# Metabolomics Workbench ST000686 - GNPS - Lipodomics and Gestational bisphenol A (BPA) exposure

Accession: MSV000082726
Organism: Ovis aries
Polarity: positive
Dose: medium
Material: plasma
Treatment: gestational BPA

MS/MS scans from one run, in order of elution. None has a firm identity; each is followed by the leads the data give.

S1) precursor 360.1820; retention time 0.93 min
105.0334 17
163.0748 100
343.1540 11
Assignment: Tentatively Di(propylene glycol) dibenzoate, CC(COCC(C)OC(=O)c1ccccc1)OC(=O)c1ccccc1 or a related isomer (C20H22O5, [M+NH4]+).
Chance of each structure for C20H22O5 [M+NH4]+: Di(propylene glycol) dibenzoate, CC(COCC(C)OC(=O)c1ccccc1)OC(=O)c1ccccc1 0.29 | 2-(2-benzoyloxypropoxy)propyl benzoate, CC(COC(=O)c1ccccc1)OCC(C)OC(=O)c1ccccc1 0.10 | 2-(1-benzoyloxypropan-2-yloxy)propyl benzoate, CC(COC(=O)c1ccccc1)OC(C)COC(=O)c1ccccc1 0.08 | 3-(3-benzoyloxypropoxy)propyl benzoate, O=C(OCCCOCCCOC(=O)c1ccccc1)c1ccccc1 0.07 | not listed 0.46
Assigned peaks: 105.0334 C7H5O+ | 163.0748 C10H11O2+ | 343.1540 C20H23O5+ (NH3 lost)

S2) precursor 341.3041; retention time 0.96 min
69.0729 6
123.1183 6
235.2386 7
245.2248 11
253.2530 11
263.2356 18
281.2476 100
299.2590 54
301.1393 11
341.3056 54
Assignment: C21H41O3+; most likely C21H40O3 as [M+H]+. No structure assigned.
Assigned peaks: 245.2248 C18H29+ (C3H12O3 lost) | 253.2530 C17H33O+ (C4H8O2 lost) | 263.2356 C18H31O+ (C3H10O2 lost) | 281.2476 C18H33O2+ (C3H8O lost) | 299.2590 C18H35O3+ (C3H6 lost) | 341.3056 precursor

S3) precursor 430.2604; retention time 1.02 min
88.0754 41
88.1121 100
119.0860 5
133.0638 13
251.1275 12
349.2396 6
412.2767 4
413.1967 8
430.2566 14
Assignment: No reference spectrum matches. Candidate ion formulas, none certain: C25H36NO5+ (score 0.61, explains 72%). Under C25H36NO5+: fragment formulas: 251.1275 C14H19O4+, 133.0638 C9H9O+, 119.0860 C9H11+.

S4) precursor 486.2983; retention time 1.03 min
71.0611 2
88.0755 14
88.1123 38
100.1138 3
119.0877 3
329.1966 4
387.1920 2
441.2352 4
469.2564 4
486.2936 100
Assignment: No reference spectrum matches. Candidate ion formulas, none certain: C27H40N3O5+ (score 0.10, explains 69%). Precursor loses C2H7N to 441.2352. Small ions: 88.1123 C5H14N+, 88.0755 C4H10NO+, 71.0611 C3H7N2+.

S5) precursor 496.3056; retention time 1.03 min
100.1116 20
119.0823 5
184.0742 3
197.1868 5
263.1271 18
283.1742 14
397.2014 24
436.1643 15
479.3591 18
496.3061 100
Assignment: Tentative composition C23H47NO8P+. This spectrum alone may not be enough to confirm it.

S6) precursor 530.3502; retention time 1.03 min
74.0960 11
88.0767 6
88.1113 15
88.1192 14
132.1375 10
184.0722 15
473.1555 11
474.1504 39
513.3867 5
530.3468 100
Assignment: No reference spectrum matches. No confident formula. Small ions: 132.1375 C7H18NO+, 88.1113 C5H14N+, 88.0767 C4H10NO+, 74.0960 C4H12N+.

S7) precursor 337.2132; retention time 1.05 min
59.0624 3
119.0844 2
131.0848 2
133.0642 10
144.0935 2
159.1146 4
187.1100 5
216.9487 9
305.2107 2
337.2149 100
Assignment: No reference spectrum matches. No confident formula.

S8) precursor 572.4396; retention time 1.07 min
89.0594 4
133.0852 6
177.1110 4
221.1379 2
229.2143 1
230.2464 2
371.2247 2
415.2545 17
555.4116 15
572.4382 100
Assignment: Tentatively CCCCCCCCCCOCCOCCOCCOCCOCCOCCOCCOCCOCCO or a related isomer (C28H58O10, [M+NH4]+).
Chance of each structure for C28H58O10 [M+NH4]+: CCCCCCCCCCOCCOCCOCCOCCOCCOCCOCCOCCOCCO 0.52 | CC(C)CCCCCCCOCCOCCOCCOCCOCCOCCOCCOCCOCCO 0.06 | not listed 0.42
Assigned peaks: 89.0594 C4H9O2+ | 133.0852 C6H13O3+ | 177.1110 C8H17O4+ | 221.1379 C10H21O5+ | 229.2143 C14H29O2+ | 230.2464 C14H32NO+ | 371.2247 C16H35O9+ | 415.2545 C18H39O10+ | 555.4116 C28H59O10+ (NH3 lost) | 572.4382 precursor

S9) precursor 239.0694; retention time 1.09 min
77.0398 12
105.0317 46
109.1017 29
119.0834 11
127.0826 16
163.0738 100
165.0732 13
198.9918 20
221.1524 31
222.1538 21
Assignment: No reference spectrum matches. No confident formula.

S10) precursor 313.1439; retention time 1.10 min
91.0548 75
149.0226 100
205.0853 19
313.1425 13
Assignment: [M+H]+ of C19H20O4; probably Benzyl butyl phthalate, CCCCOC(=O)c1ccccc1C(=O)OCc1ccccc1 or a near isomer. Likely class: Benzene and substituted derivatives.
Chance of each structure for C19H20O4 [M+H]+: Benzyl butyl phthalate, CCCCOC(=O)c1ccccc1C(=O)OCc1ccccc1 0.90 | not listed 0.10
Assigned peaks: 91.0548 C7H7+ | 149.0226 C8H5O3+ | 205.0853 C12H13O3+ | 313.1425 precursor

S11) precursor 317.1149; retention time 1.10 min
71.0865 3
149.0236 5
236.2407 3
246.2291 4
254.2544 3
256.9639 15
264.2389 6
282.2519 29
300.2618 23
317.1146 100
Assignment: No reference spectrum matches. No confident formula. Small ions: 71.0865 C5H11+.

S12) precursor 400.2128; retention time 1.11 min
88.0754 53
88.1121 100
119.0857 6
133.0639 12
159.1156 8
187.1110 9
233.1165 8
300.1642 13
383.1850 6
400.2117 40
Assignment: Tentative composition C23H30NO5+. This scan alone may not settle the call.
Assigned peaks: 119.0857 C9H11+ | 133.0639 C9H9O+ | 159.1156 C12H15+ | 187.1110 C13H15O+ | 233.1165 C14H17O3+ | 383.1850 C23H27O5+ (NH3 lost) | 400.2117 precursor

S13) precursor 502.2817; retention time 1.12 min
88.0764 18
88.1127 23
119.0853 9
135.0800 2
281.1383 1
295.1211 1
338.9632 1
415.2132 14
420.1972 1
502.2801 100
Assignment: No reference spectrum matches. Candidate ion formulas, none certain: C28H40NO7+ (score 0.46, explains 86%). Small ions: 119.0853 C9H11+, 88.1127 C5H14N+, 88.0764 C4H10NO+.

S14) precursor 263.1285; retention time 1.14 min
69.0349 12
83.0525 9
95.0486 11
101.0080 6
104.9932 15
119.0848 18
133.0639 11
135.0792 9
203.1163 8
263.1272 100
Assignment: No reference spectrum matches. No confident formula.

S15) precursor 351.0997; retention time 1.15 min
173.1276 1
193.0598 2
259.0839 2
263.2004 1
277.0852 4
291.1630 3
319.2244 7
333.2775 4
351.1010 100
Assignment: The ion is C19H20KO4+. This ion alone may not settle the call.

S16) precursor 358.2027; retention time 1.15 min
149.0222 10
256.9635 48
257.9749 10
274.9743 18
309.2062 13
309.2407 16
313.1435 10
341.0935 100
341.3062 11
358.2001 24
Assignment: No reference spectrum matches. No confident formula. Precursor loses C2H7N to 313.1435.

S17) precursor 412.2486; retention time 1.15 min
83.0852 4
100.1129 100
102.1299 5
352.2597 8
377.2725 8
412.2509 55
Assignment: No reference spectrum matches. Candidate ion formulas, none certain: C25H34NO4+ (score 0.61, explains 66%); C18H39NO7P+ (score 0.09, explains 66%). Top candidate: [M+H]+ of C25H33NO4. Under C25H34NO4+: fragments: 100.1129 C6H14N+, 83.0852 C6H11+.

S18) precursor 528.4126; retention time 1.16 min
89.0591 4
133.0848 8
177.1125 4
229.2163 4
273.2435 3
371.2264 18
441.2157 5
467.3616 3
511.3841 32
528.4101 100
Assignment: Tentatively CCCCCCCCCCOCCOCCOCCOCCOCCOCCOCCOCCO or a related isomer (C26H54O9, [M+NH4]+).
Chance of each structure for C26H54O9 [M+NH4]+: CCCCCCCCCCOCCOCCOCCOCCOCCOCCOCCOCCO 0.55 | CC(C)CCCCCCCOCCOCCOCCOCCOCCOCCOCCOCCO 0.04 | CCCCCC(CCC)COCCOCCOCCOCCOCCOCCOCCOCCO 0.04 | not listed 0.37
Assigned peaks: 89.0591 C4H9O2+ | 133.0848 C6H13O3+ | 177.1125 C8H17O4+ | 229.2163 C14H29O2+ | 273.2435 C16H33O3+ | 371.2264 C16H35O9+ | 511.3841 C26H55O9+ (NH3 lost) | 528.4101 precursor

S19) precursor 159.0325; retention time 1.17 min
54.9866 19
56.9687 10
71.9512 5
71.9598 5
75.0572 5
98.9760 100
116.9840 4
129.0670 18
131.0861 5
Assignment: Reads as inorganic or metal-containing ion.

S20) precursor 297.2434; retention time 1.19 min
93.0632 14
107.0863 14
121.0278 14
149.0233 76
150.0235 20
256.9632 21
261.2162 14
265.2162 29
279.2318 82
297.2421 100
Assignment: The ion is C18H33O3+.

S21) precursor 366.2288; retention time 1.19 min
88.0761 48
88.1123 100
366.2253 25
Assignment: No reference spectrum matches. No confident formula. Small ions: 88.1123 C5H14N+, 88.0761 C4H10NO+.

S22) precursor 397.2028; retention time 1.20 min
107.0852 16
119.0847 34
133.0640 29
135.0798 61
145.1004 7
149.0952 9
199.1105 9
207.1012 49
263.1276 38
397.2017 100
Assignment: Tentative composition C24H29O5+.
Chance of each structure for C24H30O6 [M+H-H2O]+: Dimethyldibenzylidene sorbitol, Cc1ccc(C2OC3COC(c4ccc(C)c(C)c4)OC3C(C(O)CO)O2)cc1C 0.10 | Cc1cc(C)cc(C2OC3COC(c4cc(C)cc(C)c4)OC3C(C(O)CO)O2)c1 0.03 | not listed 0.87
Assigned peaks: 107.0852 C8H11+ | 119.0847 C9H11+ | 133.0640 C9H9O+ | 135.0798 C9H11O+ | 145.1004 C11H13+ | 149.0952 C10H13O+ | 199.1105 C14H15O+ | 207.1012 C12H15O3+ | 263.1276 C15H19O4+ | 397.2017 precursor

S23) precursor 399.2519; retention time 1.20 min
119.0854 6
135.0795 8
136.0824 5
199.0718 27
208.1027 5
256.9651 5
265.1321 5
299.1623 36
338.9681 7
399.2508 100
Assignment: [M+H]+ of C18H39O7P; best candidate, uncertain: Tri(butoxyethyl)phosphate, CCCCOCCOP(=O)(OCCOCCCC)OCCOCCCC.
Chance of each structure for C18H39O7P [M+H]+: Tri(butoxyethyl)phosphate, CCCCOCCOP(=O)(OCCOCCCC)OCCOCCCC 0.69 | tris[1-(2-methylpropoxy)ethyl] phosphate, CC(C)COC(C)OP(=O)(OC(C)OCC(C)C)OC(C)OCC(C)C 0.13 | not listed 0.18
Assigned peaks: 119.0854 C9H11+ | 135.0795 C9H11O+ | 199.0718 C6H16O5P+ | 299.1623 C12H28O6P+ | 399.2508 precursor

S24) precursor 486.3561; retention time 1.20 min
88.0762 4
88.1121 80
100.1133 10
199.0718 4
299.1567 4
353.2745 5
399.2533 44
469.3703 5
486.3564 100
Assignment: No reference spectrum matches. No confident formula. Small ions: 100.1133 C6H14N+, 88.1121 C5H14N+, 88.0762 C4H10NO+.

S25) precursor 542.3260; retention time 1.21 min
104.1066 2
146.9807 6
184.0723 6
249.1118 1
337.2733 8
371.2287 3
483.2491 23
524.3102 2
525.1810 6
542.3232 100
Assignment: A weak lead: LPC 20:5, C28H48NO7P, [M+H]+.
Assigned peaks: 104.1066 C5H14NO+ | 184.0723 C5H15NO4P+ | 249.1118 C14H17O4+ | 337.2733 C21H37O3+ | 483.2491 C25H40O7P+ (C3H9N lost) | 524.3102 C28H47NO6P+ (H2O lost) | 542.3232 precursor

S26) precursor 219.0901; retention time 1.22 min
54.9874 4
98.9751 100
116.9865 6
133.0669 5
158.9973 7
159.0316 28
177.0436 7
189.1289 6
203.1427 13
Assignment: Reads as metal adduct ion.

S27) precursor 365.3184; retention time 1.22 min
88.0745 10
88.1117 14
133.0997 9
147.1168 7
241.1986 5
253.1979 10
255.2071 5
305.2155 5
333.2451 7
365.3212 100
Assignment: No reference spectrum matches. No confident formula. Small ions: 147.1168 C11H15+, 88.1117 C5H14N+, 88.0745 C4H10NO+.

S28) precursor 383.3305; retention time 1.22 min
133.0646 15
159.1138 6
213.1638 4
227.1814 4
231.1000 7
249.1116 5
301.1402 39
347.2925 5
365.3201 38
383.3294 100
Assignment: Tentative composition C27H43O+. This scan alone may not settle the call.

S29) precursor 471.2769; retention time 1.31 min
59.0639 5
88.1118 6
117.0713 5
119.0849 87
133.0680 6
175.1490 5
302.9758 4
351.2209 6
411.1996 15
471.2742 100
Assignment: Tentative composition C28H39O6+. This ion alone may not settle the call.
Assigned peaks: 119.0849 C9H11+ | 175.1490 C13H19+ | 471.2742 precursor

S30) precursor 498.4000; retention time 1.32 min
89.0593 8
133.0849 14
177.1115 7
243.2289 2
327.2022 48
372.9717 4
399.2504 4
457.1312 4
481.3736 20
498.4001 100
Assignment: C25H56NO8+; most likely C25H52O8 as [M+NH4]+. No structure assigned.
Chance of each structure for C25H52O8 [M+NH4]+: CCCCCCCCCCCOCCOCCOCCOCCOCCOCCOCCO 0.30 | CCCCCCCCCC(C)OCCOCCOCCOCCOCCOCCOCCO (in silico) 0.06 | not listed 0.64
Assigned peaks: 89.0593 C4H9O2+ | 133.0849 C6H13O3+ | 177.1115 C8H17O4+ | 327.2022 C14H31O8+ | 481.3736 C25H53O8+ (NH3 lost) | 498.4001 precursor

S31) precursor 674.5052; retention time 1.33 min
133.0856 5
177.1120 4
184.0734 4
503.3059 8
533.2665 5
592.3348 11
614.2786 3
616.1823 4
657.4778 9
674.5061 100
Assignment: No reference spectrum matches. No confident formula. Precursor loses NH3 to 657.4778.

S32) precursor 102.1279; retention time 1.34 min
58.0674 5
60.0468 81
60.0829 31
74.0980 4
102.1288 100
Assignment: Tentative composition C6H16N+.

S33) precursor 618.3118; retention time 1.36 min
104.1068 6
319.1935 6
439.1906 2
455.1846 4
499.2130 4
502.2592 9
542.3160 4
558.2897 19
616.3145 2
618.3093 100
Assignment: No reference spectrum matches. Candidate ion formulas, none certain: C33H48NO8S+ (score 0.10, explains 86%). Precursor loses C2H4O2 to 558.2897. Small ions: 104.1068 C5H14NO+. Often a marker: 104.1068 (choline); isomers are possible.

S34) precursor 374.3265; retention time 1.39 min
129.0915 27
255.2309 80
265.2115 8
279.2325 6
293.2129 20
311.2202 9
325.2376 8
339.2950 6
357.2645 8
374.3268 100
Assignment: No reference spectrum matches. Candidate ion formulas, none certain: C21H44NO4+ (score 0.71, explains 41%). Under C21H44NO4+: main product ions: 279.2325 C18H31O2+, 255.2309 C16H31O2+, 129.0915 C7H13O2+.
